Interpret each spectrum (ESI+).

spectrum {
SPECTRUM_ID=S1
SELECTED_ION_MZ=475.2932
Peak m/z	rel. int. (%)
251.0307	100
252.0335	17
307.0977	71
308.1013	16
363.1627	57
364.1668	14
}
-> Ion formula probably C26H35N8O+. This ion alone may not settle the call. Some main peaks are unassigned, so the spectrum may be mixed. Retention 344 s.

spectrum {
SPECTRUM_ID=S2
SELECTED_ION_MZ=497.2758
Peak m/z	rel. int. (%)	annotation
132.0748	4
145.0724	2
150.0865	6
212.0410	4	C7H5N6NaO+•
230.0513	6
309.1047	1
311.2796	4
385.1463	6
386.1498	2
441.2108	35	C22H26N8NaO+ (loss of C4H8)
442.2158	8
495.2242	2
497.2752	100	precursor
}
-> Ion formula probably C26H34N8NaO+. A better scan would help confirm this. (p = 0.78). Retention 341 s.

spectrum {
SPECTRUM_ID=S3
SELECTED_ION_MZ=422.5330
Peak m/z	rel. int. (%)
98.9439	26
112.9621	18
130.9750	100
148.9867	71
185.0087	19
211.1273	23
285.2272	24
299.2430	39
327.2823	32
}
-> Reads as inorganic or metal-containing ion. (p = 0.80). Retention 330 s.

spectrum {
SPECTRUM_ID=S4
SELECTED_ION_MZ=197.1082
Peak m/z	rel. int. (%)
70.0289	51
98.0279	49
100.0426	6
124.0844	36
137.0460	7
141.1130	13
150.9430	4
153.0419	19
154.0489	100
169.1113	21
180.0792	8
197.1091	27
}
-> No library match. No formula scored well. Retention 308 s.

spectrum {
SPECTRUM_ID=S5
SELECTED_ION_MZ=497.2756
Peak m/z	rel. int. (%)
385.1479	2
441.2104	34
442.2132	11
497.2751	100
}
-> Ion formula probably C26H34N8NaO+. A better scan would help confirm this. Retention 339 s.

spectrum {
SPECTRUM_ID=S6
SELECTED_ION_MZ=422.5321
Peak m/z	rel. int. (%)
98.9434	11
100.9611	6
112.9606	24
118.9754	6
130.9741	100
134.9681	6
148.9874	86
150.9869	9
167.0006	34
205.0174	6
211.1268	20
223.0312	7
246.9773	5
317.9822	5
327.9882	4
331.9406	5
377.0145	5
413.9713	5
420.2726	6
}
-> Reads as inorganic or metal-containing ion. (p = 0.80). Retention 287 s.

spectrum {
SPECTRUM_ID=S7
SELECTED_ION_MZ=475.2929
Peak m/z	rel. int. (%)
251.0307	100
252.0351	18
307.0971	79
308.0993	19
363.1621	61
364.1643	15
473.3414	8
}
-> Ion formula probably C26H35N8O+. This ion alone may not settle the call. Some main peaks are unassigned, so the spectrum may be mixed. Retention 337 s.

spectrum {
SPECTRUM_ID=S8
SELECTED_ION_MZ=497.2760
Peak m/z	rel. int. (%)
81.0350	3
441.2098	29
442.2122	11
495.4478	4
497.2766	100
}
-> Ion formula probably C27H37N4O5+. A better scan would help confirm this. Retention 349 s.

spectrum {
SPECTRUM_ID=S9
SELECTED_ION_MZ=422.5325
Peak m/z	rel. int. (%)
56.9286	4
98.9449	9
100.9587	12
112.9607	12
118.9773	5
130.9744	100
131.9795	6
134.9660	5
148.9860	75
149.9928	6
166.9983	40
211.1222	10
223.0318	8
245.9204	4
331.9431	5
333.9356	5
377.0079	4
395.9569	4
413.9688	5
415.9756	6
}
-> Reads as inorganic or metal-containing ion. (p = 0.80). Retention 288 s.

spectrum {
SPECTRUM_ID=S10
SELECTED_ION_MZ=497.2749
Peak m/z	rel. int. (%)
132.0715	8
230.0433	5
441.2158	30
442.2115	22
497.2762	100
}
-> Ion formula probably C27H37N4O5+. A better scan would help confirm this. Retention 347 s.

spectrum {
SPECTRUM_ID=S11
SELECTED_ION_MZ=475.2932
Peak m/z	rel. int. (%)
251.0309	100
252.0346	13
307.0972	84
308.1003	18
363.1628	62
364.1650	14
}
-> Ion formula probably C26H35N8O+. This ion alone may not settle the call. Some main peaks are unassigned, so the spectrum may be mixed. Retention 342 s.

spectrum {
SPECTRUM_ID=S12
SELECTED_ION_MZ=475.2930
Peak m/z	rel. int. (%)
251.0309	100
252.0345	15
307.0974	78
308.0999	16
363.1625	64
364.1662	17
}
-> Ion formula probably C26H35N8O+. This ion alone may not settle the call. Some main peaks are unassigned, so the spectrum may be mixed. Retention 338 s.

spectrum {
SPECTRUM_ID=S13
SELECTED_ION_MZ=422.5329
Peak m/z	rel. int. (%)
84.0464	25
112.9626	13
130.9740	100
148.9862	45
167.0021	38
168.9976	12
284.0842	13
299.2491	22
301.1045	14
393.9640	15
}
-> Reads as inorganic or metal-containing ion. (p = 0.80). Retention 333 s.

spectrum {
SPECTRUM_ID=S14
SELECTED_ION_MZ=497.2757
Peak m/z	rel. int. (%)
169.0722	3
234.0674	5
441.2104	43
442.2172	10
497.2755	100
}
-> Ion formula probably C27H37N4O5+. A better scan would help confirm this. Retention 350 s.

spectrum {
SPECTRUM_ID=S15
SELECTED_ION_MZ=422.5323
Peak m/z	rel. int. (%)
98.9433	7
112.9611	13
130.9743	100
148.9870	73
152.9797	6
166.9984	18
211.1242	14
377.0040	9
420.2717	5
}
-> Reads as inorganic or metal-containing ion. (p = 0.80). Retention 285 s.

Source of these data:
Species: Micrococcus sp.
MS platform: impact HD
Study design: Bacterial and fungal isolates from healthy human skin were grown in TSB and their culture extracts profiled by LC-MS/MS. The dataset is a metabolomic resource of individual isolates, with internal QC runs and no designed comparison groups.
This injection: medium: TSB; extract: SPE HLB, 100% MeOH elution; material: culture extract of skin isolate; setting: human skin isolate
Data set: Human Skin Microbiome Isolates
Keywords: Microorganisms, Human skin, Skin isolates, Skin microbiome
